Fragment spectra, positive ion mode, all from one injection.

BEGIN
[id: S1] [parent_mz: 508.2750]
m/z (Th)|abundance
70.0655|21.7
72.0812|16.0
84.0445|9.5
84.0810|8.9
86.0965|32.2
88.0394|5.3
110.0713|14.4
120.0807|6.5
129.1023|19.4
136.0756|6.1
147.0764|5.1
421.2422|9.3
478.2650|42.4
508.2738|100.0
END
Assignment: Losses from the precursor: CH2O to 478.2650. Small ions: 147.0764 C5H11N2O3+, 136.0756 C8H10NO+, 129.1023 C6H13N2O+, 120.0807 C8H10N+, 110.0713 C5H8N3+, 88.0394 C3H6NO2+, 86.0965 C5H12N+, 84.0810 C5H10N+, 84.0445 C4H6NO+, 72.0812 C4H10N+, 70.0655 C4H8N+. Commonly read as 120.0807 (phenylalanine immonium), 110.0713 (histidine immonium), 86.0965 (leucine or isoleucine immonium), though other structures fit. No confident formula. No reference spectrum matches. It comes off at 150 s.

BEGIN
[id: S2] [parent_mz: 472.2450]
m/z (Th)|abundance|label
70.0654|5.6|C4H8N+
72.0811|41.5|C4H10N+
86.0966|6.2|C5H12N+
123.0439|5.2|C7H7O2+
145.0285|3.1|
163.0390|46.5|C9H7O3+
165.0547|7.4|C9H9O3+
221.1286|2.9|
222.1126|100.0|C12H16NO3+
234.1125|5.2|C13H16NO3+
239.1391|13.8|C12H19N2O3+
293.1860|29.4|C16H25N2O3+
310.2126|58.7|C16H28N3O3+
472.2420|27.3|C25H34N3O6+ precursor
END
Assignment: Tentatively O=C(C=Cc1ccc(O)c(O)c1)NCCCCNCCCNC(=O)CCc1ccc(O)c(O)c1 (C25H33N3O6, [M+H]+). It comes off at 151 s.
Ranked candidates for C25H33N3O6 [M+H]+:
  O=C(C=Cc1ccc(O)c(O)c1)NCCCCNCCCNC(=O)CCc1ccc(O)c(O)c1, p=0.56
  something else, p=0.44

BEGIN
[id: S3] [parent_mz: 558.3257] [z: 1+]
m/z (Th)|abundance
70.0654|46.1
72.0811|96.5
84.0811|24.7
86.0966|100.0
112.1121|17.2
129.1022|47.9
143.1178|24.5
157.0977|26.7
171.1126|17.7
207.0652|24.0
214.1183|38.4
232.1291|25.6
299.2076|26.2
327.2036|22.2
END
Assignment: Small ions: 171.1126 C8H15N2O2+, 157.0977 C7H13N2O2+, 143.1178 C7H15N2O+, 129.1022 C6H13N2O+, 112.1121 C7H14N+, 86.0966 C5H12N+, 84.0811 C5H10N+, 72.0811 C4H10N+, 70.0654 C4H8N+. Commonly read as 86.0966 (leucine or isoleucine immonium), 84.0811 (lysine or pipecolate immonium), 70.0654 (proline immonium), though other structures fit. No confident formula. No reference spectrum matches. It comes off at 152 s.

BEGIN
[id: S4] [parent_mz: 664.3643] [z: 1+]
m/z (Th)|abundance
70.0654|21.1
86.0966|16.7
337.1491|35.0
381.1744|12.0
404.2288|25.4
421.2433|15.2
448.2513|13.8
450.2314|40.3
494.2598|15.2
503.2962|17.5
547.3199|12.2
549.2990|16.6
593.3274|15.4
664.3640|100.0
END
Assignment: Small ions: 86.0966 C5H12N+, 70.0654 C4H8N+. Commonly read as 86.0966 (leucine or isoleucine immonium), 70.0654 (proline immonium), though other structures fit. No confident formula. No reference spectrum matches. It comes off at 154 s.

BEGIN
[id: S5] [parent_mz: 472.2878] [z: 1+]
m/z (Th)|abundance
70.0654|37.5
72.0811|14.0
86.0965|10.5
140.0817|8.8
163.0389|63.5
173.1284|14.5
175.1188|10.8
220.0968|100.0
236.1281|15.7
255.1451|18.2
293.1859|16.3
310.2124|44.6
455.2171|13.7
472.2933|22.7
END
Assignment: Small ions: 173.1284 C8H17N2O2+, 140.0817 C6H10N3O+, 86.0965 C5H12N+, 72.0811 C4H10N+, 70.0654 C4H8N+. Commonly read as 70.0654 (proline immonium), though other structures fit. No confident formula. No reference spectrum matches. It comes off at 154 s.

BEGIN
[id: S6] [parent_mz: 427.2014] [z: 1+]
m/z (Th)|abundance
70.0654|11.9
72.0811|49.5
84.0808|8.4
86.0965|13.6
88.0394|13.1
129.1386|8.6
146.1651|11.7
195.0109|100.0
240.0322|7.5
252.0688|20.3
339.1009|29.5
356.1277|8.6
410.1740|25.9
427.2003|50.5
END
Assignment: Losses from the precursor: NH3 to 410.1740. Ranked ion formulas (unconfirmed): C19H31N4O5S+ (score 0.77, explains 100%). Top candidate: [M+H]+ of C19H30N4O5S. Assuming C19H31N4O5S+: main product ions: 410.1740 C19H28N3O5S+, 356.1277 C15H22N3O5S+, 339.1009 C15H19N2O5S+, 252.0688 C12H14NO3S+, 240.0322 C10H10NO4S+, 195.0109 C9H7O3S+, 146.1651 C7H20N3+, 129.1386 C7H17N2+, 88.0394 C3H6NO2+, 86.0965 C5H12N+, 84.0808 C5H10N+, 72.0811 C4H10N+, 70.0654 C4H8N+. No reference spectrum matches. It comes off at 156 s.

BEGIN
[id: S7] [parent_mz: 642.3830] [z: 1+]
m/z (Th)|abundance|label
70.0654|79.9|C4H8N+
72.0810|26.0|C4H10N+
84.0809|21.6|C5H10N+
86.0966|36.5|C5H12N+
145.0971|15.6|C6H13N2O2+
169.0971|15.0|C8H13N2O2+
173.0917|31.2|C7H13N2O3+
183.1491|100.0|C10H19N2O+
189.1232|12.3|C8H17N2O3+
211.1441|65.0|C11H19N2O2+
310.2125|26.7|C16H28N3O3+
317.0659|61.7|
318.0691|66.1|
399.2606|36.8|C19H35N4O5+
END
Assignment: Tentative composition C29H52N7O9+. This spectrum alone may not be enough to confirm it. It comes off at 156 s.

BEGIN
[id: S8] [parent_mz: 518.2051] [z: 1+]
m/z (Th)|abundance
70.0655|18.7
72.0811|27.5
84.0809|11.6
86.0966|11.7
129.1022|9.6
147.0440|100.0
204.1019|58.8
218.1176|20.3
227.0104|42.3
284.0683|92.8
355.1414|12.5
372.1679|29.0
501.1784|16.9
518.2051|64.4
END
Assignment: Losses from the precursor: NH3 to 501.1784. Ranked ion formulas (unconfirmed): C25H33N3O7P+ (score 0.69, explains 100%); C30H29N3NaO4+ (score 0.15, explains 100%); C26H33ClN3O6+ (score 0.14, explains 100%). Top candidate: [M+H]+ of C25H32N3O7P. Assuming C25H33N3O7P+: assigned ions: 501.1784 C25H30N2O7P+, 372.1679 C16H27N3O5P+, 355.1414 C16H24N2O5P+, 284.0683 C12H15NO5P+, 227.0104 C9H8O5P+, 218.1176 C13H16NO2+, 204.1019 C12H14NO2+, 147.0440 C9H7O2+, 129.1022 C6H13N2O+, 86.0966 C5H12N+, 84.0809 C5H10N+, 72.0811 C4H10N+, 70.0655 C4H8N+. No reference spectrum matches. It comes off at 158 s.

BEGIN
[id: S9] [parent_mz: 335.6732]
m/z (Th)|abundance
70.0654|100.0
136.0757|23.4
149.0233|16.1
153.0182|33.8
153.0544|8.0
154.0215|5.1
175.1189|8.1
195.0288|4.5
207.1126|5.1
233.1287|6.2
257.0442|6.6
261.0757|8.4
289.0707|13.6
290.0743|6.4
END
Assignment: Small ions: 70.0654 C4H8N+. Commonly read as 70.0654 (proline immonium), though other structures fit. No confident formula. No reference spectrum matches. It comes off at 158 s.

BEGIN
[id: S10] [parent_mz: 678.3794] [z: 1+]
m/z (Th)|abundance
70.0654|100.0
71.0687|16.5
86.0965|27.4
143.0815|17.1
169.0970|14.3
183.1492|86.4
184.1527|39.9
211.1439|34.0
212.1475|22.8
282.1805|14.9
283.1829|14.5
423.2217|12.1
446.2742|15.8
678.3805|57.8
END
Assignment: Small ions: 169.0970 C8H13N2O2+, 143.0815 C6H11N2O2+, 86.0965 C5H12N+, 70.0654 C4H8N+. Commonly read as 86.0965 (leucine or isoleucine immonium), 70.0654 (proline immonium), though other structures fit. No confident formula. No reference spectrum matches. It comes off at 162 s.

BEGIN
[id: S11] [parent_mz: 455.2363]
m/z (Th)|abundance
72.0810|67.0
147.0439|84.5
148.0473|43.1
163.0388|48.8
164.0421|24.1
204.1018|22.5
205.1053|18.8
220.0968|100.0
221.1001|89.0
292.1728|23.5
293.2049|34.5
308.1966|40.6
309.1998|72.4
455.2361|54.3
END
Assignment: Small ions: 72.0810 C4H10N+. No confident formula. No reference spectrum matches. It comes off at 163 s.

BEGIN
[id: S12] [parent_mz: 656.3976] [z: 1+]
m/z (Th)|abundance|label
70.0654|77.3|C4H8N+
72.0811|100.0|C4H10N+
84.0444|24.3|C4H6NO+
84.0810|22.4|C5H10N+
86.0965|94.7|C5H12N+
101.0709|17.0|C4H9N2O+
129.1023|27.1|C6H13N2O+
147.0762|25.1|C5H11N2O3+
169.0974|21.8|C8H13N2O2+
169.1333|70.1|C9H17N2O+
187.1077|27.1|C8H15N2O3+
197.1281|53.9|C10H17N2O2+
268.1650|32.5|C13H22N3O3+
401.2388|22.7|C18H33N4O6+
END
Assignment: Tentative composition C30H54N7O9+. It comes off at 164 s.

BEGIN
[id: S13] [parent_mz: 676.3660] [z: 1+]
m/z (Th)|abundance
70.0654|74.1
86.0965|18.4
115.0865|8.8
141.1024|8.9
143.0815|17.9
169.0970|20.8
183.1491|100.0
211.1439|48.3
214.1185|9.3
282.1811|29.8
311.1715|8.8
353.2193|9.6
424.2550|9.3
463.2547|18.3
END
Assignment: Small ions: 169.0970 C8H13N2O2+, 143.0815 C6H11N2O2+, 141.1024 C7H13N2O+, 115.0865 C5H11N2O+, 86.0965 C5H12N+, 70.0654 C4H8N+. Commonly read as 86.0965 (leucine or isoleucine immonium), 70.0654 (proline immonium), though other structures fit. No confident formula. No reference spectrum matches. It comes off at 164 s.

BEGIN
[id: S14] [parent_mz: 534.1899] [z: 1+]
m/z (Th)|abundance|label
72.0810|68.4|C4H10N+
147.0439|25.4|C9H7O2+
163.0388|73.0|C9H7O3+
204.1018|100.0|C12H14NO2+
220.0968|11.5|C12H14NO3+
275.1752|38.4|C16H23N2O2+
284.0587|19.7|C12H14NO5S+
292.2018|41.6|C16H26N3O2+
301.0846|7.2|C12H17N2O5S+
308.1964|13.1|C16H26N3O3+
355.1328|8.3|
372.1586|53.0|
454.2335|35.1|C25H32N3O5+ (loss of SO3)
534.1899|11.8|C25H32N3O8S+ precursor
END
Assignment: C25H32N3O8S+; most likely C25H31N3O8S as [M+H]+. No structure assigned. It comes off at 166 s.
Ranked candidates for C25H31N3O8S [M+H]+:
  O=C(C=Cc1ccc(O)c(O)c1)NCCCCNCCCNC(=O)C=Cc1ccc(OS(=O)(=O)O)cc1 (in silico), p=0.07
  O=C(C=Cc1ccc(OS(=O)(=O)O)cc1)NCCCCNCCCNC(=O)C=Cc1ccc(O)c(O)c1 (in silico), p=0.03
  something else, p=0.90

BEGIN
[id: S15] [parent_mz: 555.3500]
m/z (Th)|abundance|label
70.0654|100.0|C4H8N+
72.0810|24.1|C4H10N+
86.0965|92.3|C5H12N+
129.1023|8.4|C6H13N2O+
141.1022|11.6|C7H13N2O+
157.1335|37.0|C8H17N2O+
169.0968|10.8|C8H13N2O2+
169.1334|39.7|C9H17N2O+
185.1284|71.4|C9H17N2O2+
197.1281|19.6|C10H17N2O2+
211.1439|8.7|C11H19N2O2+
229.1546|65.4|C11H21N2O3+
256.1656|28.0|C12H22N3O3+
428.2687|23.4|
END
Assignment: C26H47N6O7+; most likely C26H46N6O7 as [M+H]+. No structure assigned. It comes off at 167 s.

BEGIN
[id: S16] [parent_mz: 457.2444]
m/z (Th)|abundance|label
70.0654|31.0|C4H8N+
72.0811|55.5|C4H10N+
86.0965|100.0|C5H12N+
147.0440|29.2|C9H7O2+
148.0474|30.8|
163.0390|22.9|C9H7O3+
164.0423|22.3|
199.1804|23.3|C11H23N2O+
204.1017|23.6|C12H14NO2+
205.1053|34.7|
206.1059|21.9|C11H14N2O2+•
220.0971|20.3|C12H14NO3+
221.1003|24.7|
457.2433|66.0|C24H33N4O5+ precursor
END
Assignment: Tentative composition C24H33N4O5+. It comes off at 169 s.

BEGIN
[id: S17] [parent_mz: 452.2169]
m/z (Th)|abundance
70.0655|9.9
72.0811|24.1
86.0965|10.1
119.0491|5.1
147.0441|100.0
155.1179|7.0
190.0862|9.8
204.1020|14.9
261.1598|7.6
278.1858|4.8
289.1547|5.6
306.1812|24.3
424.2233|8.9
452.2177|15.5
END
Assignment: Small ions: 155.1179 C8H15N2O+, 86.0965 C5H12N+, 72.0811 C4H10N+, 70.0655 C4H8N+. Ranked ion formulas (unconfirmed): C25H30N3O5+ (score 0.20, explains 97%). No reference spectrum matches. It comes off at 170 s.

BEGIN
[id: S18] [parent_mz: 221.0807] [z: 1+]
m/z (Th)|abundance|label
107.0491|70.3|C7H7O+
121.0646|17.2|C8H9O+
135.0803|37.7|C9H11O+ (loss of C3H2O3)
136.0756|13.8|
147.0440|57.4|C9H7O2+ (loss of C3H6O2)
161.0961|20.2|
163.0754|61.7|C10H11O2+ (loss of C2H2O2)
164.0424|22.9|
179.1066|100.0|
190.0625|30.6|C11H10O3+•
193.0858|21.8|C11H13O3+ (loss of CO)
204.1019|55.0|
206.1180|14.6|
221.0809|34.0|C12H13O4+ precursor
END
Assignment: Ion formula C12H13O4+; adduct and structure open. It comes off at 170 s.

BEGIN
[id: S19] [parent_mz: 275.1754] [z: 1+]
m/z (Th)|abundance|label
70.0659|1.5|
72.0811|19.0|C4H10N+
84.0808|3.6|
86.0971|2.4|
110.0719|2.1|
112.1120|3.7|
119.0497|1.2|
120.0808|5.6|C8H10N+
129.1385|3.8|
131.0497|1.7|
147.0439|40.3|C9H7O2+
202.0863|1.5|
204.1019|100.0|C12H14NO2+ (loss of C4H9N)
275.1749|56.2|C16H23N2O2+ precursor
END
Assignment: Tentative composition C16H23N2O2+. It comes off at 171 s.

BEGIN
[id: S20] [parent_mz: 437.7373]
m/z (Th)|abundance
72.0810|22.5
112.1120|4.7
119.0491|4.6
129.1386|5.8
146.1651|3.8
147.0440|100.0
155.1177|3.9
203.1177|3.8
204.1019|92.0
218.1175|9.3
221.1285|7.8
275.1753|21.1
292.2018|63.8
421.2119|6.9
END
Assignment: Small ions: 129.1386 C7H17N2+, 72.0810 C4H10N+. No confident formula. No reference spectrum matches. It comes off at 171 s.

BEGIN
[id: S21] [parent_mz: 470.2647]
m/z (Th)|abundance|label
70.0654|11.3|C4H8N+
72.0810|25.8|C4H10N+
86.0965|9.1|C5H12N+
147.0439|23.1|C9H7O2+
163.0389|96.5|C9H7O3+
177.0546|7.3|C10H9O3+
204.1019|18.8|C12H14NO2+
220.0968|100.0|C12H14NO3+
234.1124|22.1|C13H16NO3+
236.1281|10.4|C13H18NO3+
291.1700|13.7|C16H23N2O3+
308.1967|53.2|C16H26N3O3+
324.2276|8.6|C17H30N3O3+
453.1961|11.3|
END
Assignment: C26H36N3O5+; most likely C26H35N3O5 as [M+H]+. No structure assigned. It comes off at 172 s.

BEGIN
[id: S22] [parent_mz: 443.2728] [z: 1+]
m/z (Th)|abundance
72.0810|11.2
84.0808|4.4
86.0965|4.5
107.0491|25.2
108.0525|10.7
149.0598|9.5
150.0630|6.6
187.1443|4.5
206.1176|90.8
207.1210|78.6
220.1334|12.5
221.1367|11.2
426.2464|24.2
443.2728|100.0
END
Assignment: Losses from the precursor: NH3 to 426.2464. Small ions: 107.0491 C7H7O+, 72.0810 C4H10N+. No confident formula. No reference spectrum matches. It comes off at 173 s.

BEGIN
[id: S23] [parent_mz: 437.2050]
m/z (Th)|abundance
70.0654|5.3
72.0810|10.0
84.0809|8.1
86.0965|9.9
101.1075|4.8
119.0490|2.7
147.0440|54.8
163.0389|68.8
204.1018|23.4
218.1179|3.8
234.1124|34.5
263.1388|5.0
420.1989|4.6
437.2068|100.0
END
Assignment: Small ions: 101.1075 C5H13N2+, 86.0965 C5H12N+, 84.0809 C5H10N+, 72.0810 C4H10N+, 70.0654 C4H8N+. Ranked ion formulas (unconfirmed): C23H30N2NaO5+ (score 0.09, explains 92%). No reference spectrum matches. It comes off at 174 s.

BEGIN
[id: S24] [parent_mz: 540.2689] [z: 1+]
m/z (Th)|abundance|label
70.0654|11.3|C4H8N+
72.0811|37.1|C4H10N+
86.0965|10.9|C5H12N+
99.0917|8.1|C5H11N2+
100.0757|100.0|C5H10NO+
155.1179|11.5|C8H15N2O+
163.0755|7.2|C10H11O2+
171.1491|18.1|C9H19N2O+
188.1755|7.3|C9H22N3O+
214.1551|16.9|C10H20N3O2+
311.0911|10.7|C18H15O5+
314.1836|9.9|
460.2205|11.6|C24H32N2O7+•
540.2697|26.8|C29H38N3O7+ precursor
END
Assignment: C29H38N3O7+; most likely C29H37N3O7 as [M+H]+. No structure assigned. It comes off at 174 s.

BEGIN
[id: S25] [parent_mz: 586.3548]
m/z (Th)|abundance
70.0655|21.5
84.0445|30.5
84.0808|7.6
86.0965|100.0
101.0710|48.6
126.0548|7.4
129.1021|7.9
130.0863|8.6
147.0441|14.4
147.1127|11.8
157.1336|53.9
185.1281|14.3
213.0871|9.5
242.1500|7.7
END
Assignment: Small ions: 157.1336 C8H17N2O+, 147.1127 C6H15N2O2+, 130.0863 C6H12NO2+, 129.1021 C6H13N2O+, 126.0548 C6H8NO2+, 101.0710 C4H9N2O+, 86.0965 C5H12N+, 84.0808 C5H10N+, 84.0445 C4H6NO+, 70.0655 C4H8N+. Commonly read as 86.0965 (leucine or isoleucine immonium), 84.0445 (glutamate or glutamine fragment), 70.0655 (proline immonium), though other structures fit. No confident formula. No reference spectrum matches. It comes off at 174 s.

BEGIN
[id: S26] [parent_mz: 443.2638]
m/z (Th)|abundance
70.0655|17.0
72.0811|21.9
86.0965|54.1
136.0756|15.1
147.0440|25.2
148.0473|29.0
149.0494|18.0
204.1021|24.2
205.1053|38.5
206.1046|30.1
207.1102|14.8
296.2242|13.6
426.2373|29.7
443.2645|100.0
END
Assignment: Losses from the precursor: NH3 to 426.2373. Small ions: 136.0756 C8H10NO+, 86.0965 C5H12N+, 72.0811 C4H10N+, 70.0655 C4H8N+. Commonly read as 136.0756 (tyrosine immonium), 86.0965 (leucine or isoleucine immonium), 70.0655 (proline immonium), though other structures fit. Ranked ion formulas (unconfirmed): C22H36N4NaO4+ (score 0.09, explains 82%). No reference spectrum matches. It comes off at 175 s.

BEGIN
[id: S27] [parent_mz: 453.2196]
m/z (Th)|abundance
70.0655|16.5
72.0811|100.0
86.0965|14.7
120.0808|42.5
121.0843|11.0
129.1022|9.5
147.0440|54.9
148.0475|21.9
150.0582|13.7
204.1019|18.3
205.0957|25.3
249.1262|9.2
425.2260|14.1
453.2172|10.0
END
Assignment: Small ions: 129.1022 C6H13N2O+, 120.0808 C8H10N+, 86.0965 C5H12N+, 72.0811 C4H10N+, 70.0655 C4H8N+. Commonly read as 120.0808 (phenylalanine immonium), 70.0655 (proline immonium), though other structures fit. Ranked ion formulas (unconfirmed): C18H37N4O5S2+ (score 0.11, explains 97%). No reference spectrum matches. It comes off at 176 s.

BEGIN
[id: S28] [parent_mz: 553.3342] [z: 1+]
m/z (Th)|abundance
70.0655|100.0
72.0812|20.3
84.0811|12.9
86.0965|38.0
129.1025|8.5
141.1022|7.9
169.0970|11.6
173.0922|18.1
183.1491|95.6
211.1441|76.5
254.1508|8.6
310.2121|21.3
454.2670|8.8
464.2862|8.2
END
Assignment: Small ions: 173.0922 C7H13N2O3+, 169.0970 C8H13N2O2+, 141.1022 C7H13N2O+, 129.1025 C6H13N2O+, 86.0965 C5H12N+, 84.0811 C5H10N+, 72.0812 C4H10N+, 70.0655 C4H8N+. Commonly read as 86.0965 (leucine or isoleucine immonium), 70.0655 (proline immonium), though other structures fit. Ranked ion formulas (unconfirmed): C26H45N6O7+ (score 0.08, explains 100%). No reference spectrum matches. It comes off at 176 s.

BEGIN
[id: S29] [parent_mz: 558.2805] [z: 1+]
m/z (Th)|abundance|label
70.0654|6.2|C4H8N+
72.0811|18.5|C4H10N+
86.0965|9.0|C5H12N+
119.0492|6.2|C8H7O+
129.1386|4.2|C7H17N2+
147.0440|10.8|C9H7O2+
155.1177|3.7|
175.0389|46.2|C10H7O3+
207.0652|100.0|C11H11O4+
264.1231|38.2|C14H18NO4+
281.1497|7.4|C14H21N2O4+
335.1966|15.3|C18H27N2O4+
352.2233|42.8|C18H30N3O4+
558.2804|17.8|C29H40N3O8+ precursor
END
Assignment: Tentatively N(1),N(8)-bis(sinapoyl)-spermidine, COc1cc(C=CC(=O)NCCCCNCCCNC(=O)C=Cc2cc(OC)c(O)c(OC)c2)cc(OC)c1O or a related isomer (C29H39N3O8, [M+H]+). It comes off at 177 s.
Ranked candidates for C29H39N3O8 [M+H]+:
  N(1),N(8)-bis(sinapoyl)-spermidine, COc1cc(C=CC(=O)NCCCCNCCCNC(=O)C=Cc2cc(OC)c(O)c(OC)c2)cc(OC)c1O, p=0.40
  COc1cc(C=CC(=O)NCCCCN(CCCN)C(=O)C=Cc2cc(OC)c(O)c(OC)c2)cc(OC)c1O, p=0.11
  COc1cc(C=CC(=O)NCCCN(CCCCN)C(=O)C=Cc2cc(OC)c(O)c(OC)c2)cc(OC)c1O, p=0.09
  something else, p=0.40

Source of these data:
Source given for the study: environmental samples
Instrument: Q Exactive
Preparation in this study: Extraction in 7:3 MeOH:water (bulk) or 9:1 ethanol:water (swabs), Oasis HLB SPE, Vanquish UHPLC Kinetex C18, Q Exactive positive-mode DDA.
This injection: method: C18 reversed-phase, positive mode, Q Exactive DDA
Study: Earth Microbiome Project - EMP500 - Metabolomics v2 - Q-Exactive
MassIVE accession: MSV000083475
